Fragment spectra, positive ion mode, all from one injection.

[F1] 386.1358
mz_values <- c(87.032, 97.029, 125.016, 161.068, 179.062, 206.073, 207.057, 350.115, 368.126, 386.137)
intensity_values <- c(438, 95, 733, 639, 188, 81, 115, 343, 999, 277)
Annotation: Tentative composition C18H25ClNO6+. Estimated probability 0.60. Elutes at 134 s.
Peak assignments: 97.029: C5H5O2+; 125.016: C7H6Cl+; 179.062: C11H12Cl+; 206.073: C12H13ClN+; 207.057: C12H12ClO+; 350.115: C18H21ClNO4+ (loss of 2 H2O); 368.126: C18H23ClNO5+ (loss of H2O); 386.137: C18H25ClNO6+ (precursor)

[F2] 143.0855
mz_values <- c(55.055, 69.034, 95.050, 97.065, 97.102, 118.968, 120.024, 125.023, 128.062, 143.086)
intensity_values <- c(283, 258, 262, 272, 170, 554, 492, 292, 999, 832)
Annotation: By mass alone: 55.055 C4H7+. Elutes at 137 s.

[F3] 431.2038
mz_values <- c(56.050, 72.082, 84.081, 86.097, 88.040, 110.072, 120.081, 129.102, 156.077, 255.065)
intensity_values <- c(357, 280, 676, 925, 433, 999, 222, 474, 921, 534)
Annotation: By mass alone: 156.077 C6H10N3O2+, 120.081 C8H10N+, 110.072 C5H8N3+, 88.040 C3H6NO2+, 86.097 C5H12N+, 84.081 C5H10N+, 72.082 C4H10N+, 56.050 C3H6N+. Possible markers: 120.081 (phenylalanine immonium), 110.072 (histidine immonium), 86.097 (leucine or isoleucine immonium). Elutes at 137 s.

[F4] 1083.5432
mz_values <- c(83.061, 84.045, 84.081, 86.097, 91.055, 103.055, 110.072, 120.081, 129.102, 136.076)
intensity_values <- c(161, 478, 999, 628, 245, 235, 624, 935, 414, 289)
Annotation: By mass alone: 120.081 C8H10N+, 110.072 C5H8N3+, 103.055 C8H7+, 91.055 C7H7+, 86.097 C5H12N+, 84.081 C5H10N+, 84.045 C4H6NO+, 83.061 C4H7N2+. Possible markers: 120.081 (phenylalanine immonium), 110.072 (histidine immonium), 91.055 (benzyl or tropylium). Elutes at 146 s.

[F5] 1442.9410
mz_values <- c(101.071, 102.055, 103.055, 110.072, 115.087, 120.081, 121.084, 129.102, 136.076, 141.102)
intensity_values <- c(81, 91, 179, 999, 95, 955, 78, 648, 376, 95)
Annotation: By mass alone: 120.081 C8H10N+, 115.087 C5H11N2O+, 110.072 C5H8N3+, 103.055 C8H7+, 102.055 C4H8NO2+, 101.071 C4H9N2O+. Possible markers: 120.081 (phenylalanine immonium), 110.072 (histidine immonium). Elutes at 146 s.

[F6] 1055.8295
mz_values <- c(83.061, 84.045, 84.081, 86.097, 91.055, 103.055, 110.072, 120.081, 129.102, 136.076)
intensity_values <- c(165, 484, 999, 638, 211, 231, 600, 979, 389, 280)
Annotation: By mass alone: 120.081 C8H10N+, 110.072 C5H8N3+, 103.055 C8H7+, 91.055 C7H7+, 86.097 C5H12N+, 84.081 C5H10N+, 84.045 C4H6NO+, 83.061 C4H7N2+. Possible markers: 120.081 (phenylalanine immonium), 110.072 (histidine immonium), 91.055 (benzyl or tropylium). Elutes at 146 s.

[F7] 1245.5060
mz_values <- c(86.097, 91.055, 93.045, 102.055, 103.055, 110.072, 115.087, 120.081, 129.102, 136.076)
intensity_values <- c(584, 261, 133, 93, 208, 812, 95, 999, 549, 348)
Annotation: By mass alone: 120.081 C8H10N+, 115.087 C5H11N2O+, 110.072 C5H8N3+, 103.055 C8H7+, 102.055 C4H8NO2+, 93.045 C5H5N2+, 91.055 C7H7+, 86.097 C5H12N+. Possible markers: 120.081 (phenylalanine immonium), 110.072 (histidine immonium), 91.055 (benzyl or tropylium). Elutes at 146 s.

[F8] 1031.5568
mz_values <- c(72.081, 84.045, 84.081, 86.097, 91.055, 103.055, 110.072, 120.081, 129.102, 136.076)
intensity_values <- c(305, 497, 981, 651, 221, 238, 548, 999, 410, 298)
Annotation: By mass alone: 120.081 C8H10N+, 110.072 C5H8N3+, 103.055 C8H7+, 91.055 C7H7+, 86.097 C5H12N+, 84.081 C5H10N+, 84.045 C4H6NO+, 72.081 C4H10N+. Possible markers: 120.081 (phenylalanine immonium), 110.072 (histidine immonium), 91.055 (benzyl or tropylium). Elutes at 146 s.

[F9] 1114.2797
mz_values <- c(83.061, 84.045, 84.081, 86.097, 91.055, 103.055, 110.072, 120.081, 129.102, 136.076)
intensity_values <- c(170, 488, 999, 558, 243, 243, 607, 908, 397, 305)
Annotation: By mass alone: 120.081 C8H10N+, 110.072 C5H8N3+, 103.055 C8H7+, 91.055 C7H7+, 86.097 C5H12N+, 84.081 C5H10N+, 84.045 C4H6NO+, 83.061 C4H7N2+. Possible markers: 120.081 (phenylalanine immonium), 110.072 (histidine immonium), 91.055 (benzyl or tropylium). Elutes at 146 s.

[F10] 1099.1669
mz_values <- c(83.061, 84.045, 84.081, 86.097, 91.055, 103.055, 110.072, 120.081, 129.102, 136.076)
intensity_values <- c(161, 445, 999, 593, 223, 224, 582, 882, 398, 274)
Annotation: By mass alone: 120.081 C8H10N+, 110.072 C5H8N3+, 103.055 C8H7+, 91.055 C7H7+, 86.097 C5H12N+, 84.081 C5H10N+, 84.045 C4H6NO+, 83.061 C4H7N2+. Possible markers: 120.081 (phenylalanine immonium), 110.072 (histidine immonium), 91.055 (benzyl or tropylium). Elutes at 147 s.

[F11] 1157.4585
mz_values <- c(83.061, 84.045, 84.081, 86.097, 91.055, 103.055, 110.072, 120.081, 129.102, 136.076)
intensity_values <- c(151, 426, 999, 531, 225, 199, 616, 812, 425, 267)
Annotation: By mass alone: 120.081 C8H10N+, 110.072 C5H8N3+, 103.055 C8H7+, 91.055 C7H7+, 86.097 C5H12N+, 84.081 C5H10N+, 84.045 C4H6NO+, 83.061 C4H7N2+. Possible markers: 120.081 (phenylalanine immonium), 110.072 (histidine immonium), 91.055 (benzyl or tropylium). Elutes at 147 s.

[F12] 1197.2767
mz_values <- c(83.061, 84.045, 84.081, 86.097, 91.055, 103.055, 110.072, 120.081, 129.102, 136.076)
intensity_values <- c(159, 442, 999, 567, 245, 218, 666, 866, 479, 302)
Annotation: By mass alone: 120.081 C8H10N+, 110.072 C5H8N3+, 103.055 C8H7+, 91.055 C7H7+, 86.097 C5H12N+, 84.081 C5H10N+, 84.045 C4H6NO+, 83.061 C4H7N2+. Possible markers: 120.081 (phenylalanine immonium), 110.072 (histidine immonium), 91.055 (benzyl or tropylium). Elutes at 147 s.

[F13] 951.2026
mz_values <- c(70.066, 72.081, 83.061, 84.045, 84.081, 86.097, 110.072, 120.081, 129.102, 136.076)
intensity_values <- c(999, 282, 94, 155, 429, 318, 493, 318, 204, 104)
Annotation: By mass alone: 120.081 C8H10N+, 110.072 C5H8N3+, 86.097 C5H12N+, 84.081 C5H10N+, 84.045 C4H6NO+, 83.061 C4H7N2+, 72.081 C4H10N+, 70.066 C4H8N+. Possible markers: 120.081 (phenylalanine immonium), 110.072 (histidine immonium), 86.097 (leucine or isoleucine immonium). Elutes at 147 s.

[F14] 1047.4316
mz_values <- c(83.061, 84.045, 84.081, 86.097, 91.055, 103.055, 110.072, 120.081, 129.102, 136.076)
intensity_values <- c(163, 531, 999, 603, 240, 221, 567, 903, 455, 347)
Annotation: By mass alone: 120.081 C8H10N+, 110.072 C5H8N3+, 103.055 C8H7+, 91.055 C7H7+, 86.097 C5H12N+, 84.081 C5H10N+, 84.045 C4H6NO+, 83.061 C4H7N2+. Possible markers: 120.081 (phenylalanine immonium), 110.072 (histidine immonium), 91.055 (benzyl or tropylium). Elutes at 148 s.

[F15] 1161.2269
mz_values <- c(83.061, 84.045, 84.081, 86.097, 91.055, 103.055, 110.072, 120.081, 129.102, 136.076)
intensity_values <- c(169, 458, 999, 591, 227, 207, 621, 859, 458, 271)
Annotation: By mass alone: 120.081 C8H10N+, 110.072 C5H8N3+, 103.055 C8H7+, 91.055 C7H7+, 86.097 C5H12N+, 84.081 C5H10N+, 84.045 C4H6NO+, 83.061 C4H7N2+. Possible markers: 120.081 (phenylalanine immonium), 110.072 (histidine immonium), 91.055 (benzyl or tropylium). Elutes at 148 s.

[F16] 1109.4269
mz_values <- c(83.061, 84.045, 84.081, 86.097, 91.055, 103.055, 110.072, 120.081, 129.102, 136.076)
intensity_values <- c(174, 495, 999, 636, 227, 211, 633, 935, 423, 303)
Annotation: By mass alone: 120.081 C8H10N+, 110.072 C5H8N3+, 103.055 C8H7+, 91.055 C7H7+, 86.097 C5H12N+, 84.081 C5H10N+, 84.045 C4H6NO+, 83.061 C4H7N2+. Possible markers: 120.081 (phenylalanine immonium), 110.072 (histidine immonium), 91.055 (benzyl or tropylium). Elutes at 148 s.

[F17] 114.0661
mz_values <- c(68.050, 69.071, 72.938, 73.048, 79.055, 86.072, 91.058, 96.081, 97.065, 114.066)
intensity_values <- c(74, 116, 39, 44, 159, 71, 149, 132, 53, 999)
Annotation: The ion is C4H8N3O+. A better scan would help confirm this. Elutes at 149 s.

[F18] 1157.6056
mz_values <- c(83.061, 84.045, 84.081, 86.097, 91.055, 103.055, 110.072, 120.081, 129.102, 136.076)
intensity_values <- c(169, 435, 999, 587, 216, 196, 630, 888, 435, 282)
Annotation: By mass alone: 120.081 C8H10N+, 110.072 C5H8N3+, 103.055 C8H7+, 91.055 C7H7+, 86.097 C5H12N+, 84.081 C5H10N+, 84.045 C4H6NO+, 83.061 C4H7N2+. Possible markers: 120.081 (phenylalanine immonium), 110.072 (histidine immonium), 91.055 (benzyl or tropylium). Elutes at 149 s.

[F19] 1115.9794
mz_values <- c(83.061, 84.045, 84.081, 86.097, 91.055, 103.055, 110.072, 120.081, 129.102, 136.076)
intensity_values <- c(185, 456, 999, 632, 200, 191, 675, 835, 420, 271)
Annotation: By mass alone: 120.081 C8H10N+, 110.072 C5H8N3+, 103.055 C8H7+, 91.055 C7H7+, 86.097 C5H12N+, 84.081 C5H10N+, 84.045 C4H6NO+, 83.061 C4H7N2+. Possible markers: 120.081 (phenylalanine immonium), 110.072 (histidine immonium), 91.055 (benzyl or tropylium). Elutes at 150 s.

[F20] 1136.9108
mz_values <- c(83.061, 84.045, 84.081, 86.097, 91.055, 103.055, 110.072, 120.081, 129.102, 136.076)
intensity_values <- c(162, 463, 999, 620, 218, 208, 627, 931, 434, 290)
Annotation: By mass alone: 120.081 C8H10N+, 110.072 C5H8N3+, 103.055 C8H7+, 91.055 C7H7+, 86.097 C5H12N+, 84.081 C5H10N+, 84.045 C4H6NO+, 83.061 C4H7N2+. Possible markers: 120.081 (phenylalanine immonium), 110.072 (histidine immonium), 91.055 (benzyl or tropylium). Elutes at 150 s.

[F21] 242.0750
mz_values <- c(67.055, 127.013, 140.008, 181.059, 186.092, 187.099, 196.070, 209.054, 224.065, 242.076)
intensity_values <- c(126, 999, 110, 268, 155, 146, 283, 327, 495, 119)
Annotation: The ion is C12H15ClNO2+. The selected precursor is its M+2 isotope peak. Elutes at 150 s.

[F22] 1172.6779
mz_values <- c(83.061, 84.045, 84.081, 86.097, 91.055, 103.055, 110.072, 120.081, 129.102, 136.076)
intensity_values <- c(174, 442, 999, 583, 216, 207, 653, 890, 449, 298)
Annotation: By mass alone: 120.081 C8H10N+, 110.072 C5H8N3+, 103.055 C8H7+, 91.055 C7H7+, 86.097 C5H12N+, 84.081 C5H10N+, 84.045 C4H6NO+, 83.061 C4H7N2+. Possible markers: 120.081 (phenylalanine immonium), 110.072 (histidine immonium), 91.055 (benzyl or tropylium). Elutes at 151 s.

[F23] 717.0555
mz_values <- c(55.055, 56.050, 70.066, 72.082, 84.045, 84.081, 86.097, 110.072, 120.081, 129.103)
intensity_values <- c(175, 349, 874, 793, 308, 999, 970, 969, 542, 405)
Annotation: By mass alone: 120.081 C8H10N+, 110.072 C5H8N3+, 86.097 C5H12N+, 84.081 C5H10N+, 84.045 C4H6NO+, 72.082 C4H10N+, 70.066 C4H8N+, 56.050 C3H6N+, 55.055 C4H7+. Possible markers: 120.081 (phenylalanine immonium), 110.072 (histidine immonium), 86.097 (leucine or isoleucine immonium). Elutes at 151 s.

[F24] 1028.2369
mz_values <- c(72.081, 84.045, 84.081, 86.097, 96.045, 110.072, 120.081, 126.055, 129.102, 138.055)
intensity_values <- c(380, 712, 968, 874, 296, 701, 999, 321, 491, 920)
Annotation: By mass alone: 120.081 C8H10N+, 110.072 C5H8N3+, 96.045 C5H6NO+, 86.097 C5H12N+, 84.081 C5H10N+, 84.045 C4H6NO+, 72.081 C4H10N+. Possible markers: 120.081 (phenylalanine immonium), 110.072 (histidine immonium), 86.097 (leucine or isoleucine immonium). Elutes at 152 s.

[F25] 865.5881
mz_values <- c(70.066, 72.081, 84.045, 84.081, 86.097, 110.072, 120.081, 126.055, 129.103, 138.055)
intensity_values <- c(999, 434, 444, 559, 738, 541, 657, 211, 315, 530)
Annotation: By mass alone: 120.081 C8H10N+, 110.072 C5H8N3+, 86.097 C5H12N+, 84.081 C5H10N+, 84.045 C4H6NO+, 72.081 C4H10N+, 70.066 C4H8N+. Possible markers: 120.081 (phenylalanine immonium), 110.072 (histidine immonium), 86.097 (leucine or isoleucine immonium). Elutes at 153 s.

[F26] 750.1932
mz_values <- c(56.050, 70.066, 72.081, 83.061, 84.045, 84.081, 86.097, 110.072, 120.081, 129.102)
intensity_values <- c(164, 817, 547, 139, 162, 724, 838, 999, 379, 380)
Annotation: By mass alone: 120.081 C8H10N+, 110.072 C5H8N3+, 86.097 C5H12N+, 84.081 C5H10N+, 84.045 C4H6NO+, 83.061 C4H7N2+, 72.081 C4H10N+, 70.066 C4H8N+, 56.050 C3H6N+. Possible markers: 120.081 (phenylalanine immonium), 110.072 (histidine immonium), 86.097 (leucine or isoleucine immonium). Elutes at 154 s.

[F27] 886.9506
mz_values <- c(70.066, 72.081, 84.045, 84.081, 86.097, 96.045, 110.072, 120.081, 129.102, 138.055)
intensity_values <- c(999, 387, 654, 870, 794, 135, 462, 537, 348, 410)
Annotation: By mass alone: 120.081 C8H10N+, 110.072 C5H8N3+, 96.045 C5H6NO+, 86.097 C5H12N+, 84.081 C5H10N+, 84.045 C4H6NO+, 72.081 C4H10N+, 70.066 C4H8N+. Possible markers: 120.081 (phenylalanine immonium), 110.072 (histidine immonium), 86.097 (leucine or isoleucine immonium). Elutes at 154 s.

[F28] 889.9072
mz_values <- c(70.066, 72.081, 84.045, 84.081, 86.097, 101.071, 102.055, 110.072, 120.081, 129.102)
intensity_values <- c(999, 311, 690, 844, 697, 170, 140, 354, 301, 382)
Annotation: By mass alone: 120.081 C8H10N+, 110.072 C5H8N3+, 102.055 C4H8NO2+, 101.071 C4H9N2O+, 86.097 C5H12N+, 84.081 C5H10N+, 84.045 C4H6NO+, 72.081 C4H10N+, 70.066 C4H8N+. Possible markers: 120.081 (phenylalanine immonium), 110.072 (histidine immonium), 86.097 (leucine or isoleucine immonium). Elutes at 154 s.

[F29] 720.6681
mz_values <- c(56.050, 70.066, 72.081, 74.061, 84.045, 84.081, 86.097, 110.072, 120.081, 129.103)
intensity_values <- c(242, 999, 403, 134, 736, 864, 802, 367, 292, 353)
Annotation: By mass alone: 120.081 C8H10N+, 110.072 C5H8N3+, 86.097 C5H12N+, 84.081 C5H10N+, 84.045 C4H6NO+, 74.061 C3H8NO+, 72.081 C4H10N+, 70.066 C4H8N+, 56.050 C3H6N+. Possible markers: 120.081 (phenylalanine immonium), 110.072 (histidine immonium), 84.081 (lysine or pipecolate immonium). Elutes at 154 s.

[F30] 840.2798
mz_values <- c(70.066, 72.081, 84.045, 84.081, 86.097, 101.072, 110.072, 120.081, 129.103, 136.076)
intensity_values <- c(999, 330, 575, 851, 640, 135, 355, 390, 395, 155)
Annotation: By mass alone: 120.081 C8H10N+, 110.072 C5H8N3+, 101.072 C4H9N2O+, 86.097 C5H12N+, 84.081 C5H10N+, 84.045 C4H6NO+, 72.081 C4H10N+, 70.066 C4H8N+. Possible markers: 120.081 (phenylalanine immonium), 110.072 (histidine immonium), 86.097 (leucine or isoleucine immonium). Elutes at 155 s.

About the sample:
Organism or sample type: Mus musculus
MS platform: Q Exactive Plus
Preparation in this study: Two-step extraction (water/methanol then dichloromethane/methanol) after bead homogenization, combined and resuspended in 1:1 methanol:water; Vanquish UHPLC, Kinetex C8 column, 7.5 min gradient, Q Exactive Plus, positive mode ddMS2.
Extract: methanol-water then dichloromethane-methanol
Material: plasma
Latitude and longitude as deposited: 35.19 N, 97.44 W
Treatment: influenza A virus infection
Health: influenza
Method: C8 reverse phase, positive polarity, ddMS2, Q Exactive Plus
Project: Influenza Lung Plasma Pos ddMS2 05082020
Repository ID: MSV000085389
